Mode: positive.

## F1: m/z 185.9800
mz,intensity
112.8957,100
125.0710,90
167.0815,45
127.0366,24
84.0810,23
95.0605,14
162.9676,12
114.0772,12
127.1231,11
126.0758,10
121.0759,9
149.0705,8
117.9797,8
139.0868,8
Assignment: Unknown. Retention time: 0.2 min.

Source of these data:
Organism or sample type: Homo sapiens
Instrument: Q Exactive
Material: saliva
Time: 10:00 h
Extract: 80% methanol
Dataset: SEED - Saliva Dataset
